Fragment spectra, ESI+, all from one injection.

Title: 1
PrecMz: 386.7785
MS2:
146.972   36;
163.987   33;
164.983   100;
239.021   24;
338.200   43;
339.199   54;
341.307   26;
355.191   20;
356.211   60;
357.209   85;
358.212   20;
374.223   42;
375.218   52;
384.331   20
Unassigned. tR 8.7 min.

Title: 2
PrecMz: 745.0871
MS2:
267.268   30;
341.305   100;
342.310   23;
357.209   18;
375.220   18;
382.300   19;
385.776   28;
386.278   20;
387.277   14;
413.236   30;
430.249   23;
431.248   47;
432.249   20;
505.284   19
Not annotated. tR 8.7 min.

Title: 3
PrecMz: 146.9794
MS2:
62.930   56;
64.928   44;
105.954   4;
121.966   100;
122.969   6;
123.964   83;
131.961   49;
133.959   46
Reads as inorganic or metal-containing ion. (p = 0.80). tR 8.7 min.

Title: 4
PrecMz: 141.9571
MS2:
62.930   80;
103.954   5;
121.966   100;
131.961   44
Reads as inorganic or metal-containing ion. (p = 0.80). tR 8.8 min.

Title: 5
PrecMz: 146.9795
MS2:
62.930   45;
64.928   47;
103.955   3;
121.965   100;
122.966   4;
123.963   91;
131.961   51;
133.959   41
Reads as inorganic or metal-containing ion. (p = 0.80). tR 9.3 min.

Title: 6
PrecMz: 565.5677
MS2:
80.947   5;
281.295   19 = C18H37N2+;
282.279   96 = C18H36NO+;
283.282   25;
299.306   27 = C18H39N2O+;
300.312   8;
309.327   14 = C20H41N2+;
310.311   100 = C20H40NO+;
311.314   35;
327.337   20 = C20H43N2O+;
328.339   7;
563.369   6;
565.565   14 = precursor
[M+H]+ of C36H72N2O2; probably N-[2-(hexadecanoylamino)ethyl]octadecanamide, CCCCCCCCCCCCCCCCCC(=O)NCCNC(=O)CCCCCCCCCCCCCCC or a near isomer. (p = 0.73). tR 9.4 min.
Ranked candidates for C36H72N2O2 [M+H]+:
N-[2-(hexadecanoylamino)ethyl]octadecanamide, CCCCCCCCCCCCCCCCCC(=O)NCCNC(=O)CCCCCCCCCCCCCCC 0.73
other 0.27

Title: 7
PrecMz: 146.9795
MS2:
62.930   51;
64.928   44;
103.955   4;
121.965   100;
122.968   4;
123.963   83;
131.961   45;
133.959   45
Reads as inorganic or metal-containing ion. (p = 0.80). tR 9.8 min.

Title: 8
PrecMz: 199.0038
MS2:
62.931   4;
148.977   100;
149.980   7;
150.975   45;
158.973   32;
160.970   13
Reads as inorganic or metal-containing ion. (p = 0.80). tR 10.0 min.

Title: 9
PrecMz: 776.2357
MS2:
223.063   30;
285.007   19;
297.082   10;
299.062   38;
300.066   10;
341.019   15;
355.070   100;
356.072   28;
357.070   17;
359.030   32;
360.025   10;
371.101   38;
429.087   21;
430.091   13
Reads as siloxane background ion. (p = 0.95). tR 10.1 min.

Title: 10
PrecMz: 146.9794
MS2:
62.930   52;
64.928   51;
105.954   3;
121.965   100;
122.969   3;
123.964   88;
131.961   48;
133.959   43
Reads as inorganic or metal-containing ion. (p = 0.80). tR 10.3 min.

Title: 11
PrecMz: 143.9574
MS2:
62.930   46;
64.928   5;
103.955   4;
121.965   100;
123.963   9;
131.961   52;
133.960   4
Reads as inorganic or metal-containing ion. (p = 0.80). tR 10.4 min.

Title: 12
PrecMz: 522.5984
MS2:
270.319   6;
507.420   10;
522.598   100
Ion formula probably C36H76N+. A better scan would help confirm this. tR 10.6 min.

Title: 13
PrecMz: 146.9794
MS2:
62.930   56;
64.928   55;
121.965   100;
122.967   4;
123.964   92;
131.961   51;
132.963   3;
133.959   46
Reads as inorganic or metal-containing ion. (p = 0.80). tR 10.9 min.

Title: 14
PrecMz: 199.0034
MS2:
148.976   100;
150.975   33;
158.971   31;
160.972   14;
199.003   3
Reads as inorganic or metal-containing ion. (p = 0.80). tR 10.9 min.

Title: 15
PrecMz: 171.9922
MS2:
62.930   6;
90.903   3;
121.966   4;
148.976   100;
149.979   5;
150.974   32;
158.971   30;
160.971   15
Reads as inorganic or metal-containing ion. (p = 0.80). tR 11.3 min.

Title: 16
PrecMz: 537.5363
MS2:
281.297   10 = C18H37N2+;
282.279   100 = C18H36NO+;
283.282   22;
299.307   22 = C18H39N2O+;
318.789   3;
537.543   3
Tentatively N-[2-(hexadecanoylamino)ethyl]hexadecanamide, CCCCCCCCCCCCCCCC(=O)NCCNC(=O)CCCCCCCCCCCCCCC or a related isomer (C34H68N2O2, [M+H]+). Likely class: Fatty Acyls. (p = 0.68). tR 11.4 min.
Ranked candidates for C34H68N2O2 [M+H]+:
N-[2-(hexadecanoylamino)ethyl]hexadecanamide, CCCCCCCCCCCCCCCC(=O)NCCNC(=O)CCCCCCCCCCCCCCC 0.68
other 0.32

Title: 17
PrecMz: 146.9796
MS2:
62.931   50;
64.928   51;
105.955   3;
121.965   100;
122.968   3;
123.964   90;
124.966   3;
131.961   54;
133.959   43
Reads as inorganic or metal-containing ion. (p = 0.80). tR 11.4 min.

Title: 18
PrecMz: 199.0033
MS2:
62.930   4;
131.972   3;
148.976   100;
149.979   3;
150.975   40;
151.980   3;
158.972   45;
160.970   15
Reads as inorganic or metal-containing ion. (p = 0.80). tR 11.4 min.

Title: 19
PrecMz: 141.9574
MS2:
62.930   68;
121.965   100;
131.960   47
Reads as inorganic or metal-containing ion. (p = 0.80). tR 11.8 min.

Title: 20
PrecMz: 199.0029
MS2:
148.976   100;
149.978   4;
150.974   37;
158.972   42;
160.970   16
Reads as inorganic or metal-containing ion. (p = 0.80). tR 12.1 min.

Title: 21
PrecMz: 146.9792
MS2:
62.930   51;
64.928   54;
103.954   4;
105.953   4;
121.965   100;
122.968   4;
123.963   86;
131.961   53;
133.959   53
Reads as inorganic or metal-containing ion. (p = 0.80). tR 12.1 min.

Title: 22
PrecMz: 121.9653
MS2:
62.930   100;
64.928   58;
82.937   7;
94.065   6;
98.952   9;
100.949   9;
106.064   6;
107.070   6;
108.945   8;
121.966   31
Reads as inorganic or metal-containing ion. (p = 0.80). tR 12.1 min.

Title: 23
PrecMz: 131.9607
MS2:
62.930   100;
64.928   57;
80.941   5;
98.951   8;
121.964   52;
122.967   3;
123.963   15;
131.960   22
Reads as inorganic or metal-containing ion. (p = 0.80). tR 12.1 min.

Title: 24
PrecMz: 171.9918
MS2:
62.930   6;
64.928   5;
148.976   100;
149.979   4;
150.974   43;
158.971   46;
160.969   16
Reads as inorganic or metal-containing ion. (p = 0.80). tR 12.2 min.

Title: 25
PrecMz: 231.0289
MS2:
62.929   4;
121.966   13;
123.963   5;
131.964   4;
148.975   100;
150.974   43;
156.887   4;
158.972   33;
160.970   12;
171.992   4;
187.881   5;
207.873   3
Reads as inorganic or metal-containing ion. (p = 0.80). tR 12.2 min.

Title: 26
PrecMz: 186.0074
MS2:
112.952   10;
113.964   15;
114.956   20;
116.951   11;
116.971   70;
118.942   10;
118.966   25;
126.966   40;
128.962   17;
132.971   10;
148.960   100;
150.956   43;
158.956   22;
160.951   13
Reads as inorganic or metal-containing ion. (p = 0.80). tR 12.2 min.

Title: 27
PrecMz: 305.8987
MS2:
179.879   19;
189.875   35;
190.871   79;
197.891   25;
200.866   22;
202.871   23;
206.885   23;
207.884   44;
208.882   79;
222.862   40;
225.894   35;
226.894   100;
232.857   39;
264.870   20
Reads as inorganic or metal-containing ion. (p = 0.80). tR 12.2 min.

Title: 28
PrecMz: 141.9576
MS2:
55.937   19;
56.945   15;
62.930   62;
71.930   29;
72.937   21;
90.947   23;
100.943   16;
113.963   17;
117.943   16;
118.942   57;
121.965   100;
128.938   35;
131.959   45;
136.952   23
Reads as inorganic or metal-containing ion. (p = 0.80). tR 12.2 min.

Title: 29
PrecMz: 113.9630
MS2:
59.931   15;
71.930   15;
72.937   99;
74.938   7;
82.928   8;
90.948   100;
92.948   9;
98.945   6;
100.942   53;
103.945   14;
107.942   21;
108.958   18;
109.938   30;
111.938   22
Reads as inorganic or metal-containing ion. (p = 0.80). tR 12.2 min.

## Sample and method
Mass spectrometer: impact
Study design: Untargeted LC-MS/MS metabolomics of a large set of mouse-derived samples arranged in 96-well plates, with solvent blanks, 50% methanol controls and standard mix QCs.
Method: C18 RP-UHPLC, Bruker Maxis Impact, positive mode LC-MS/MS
Run type: blank
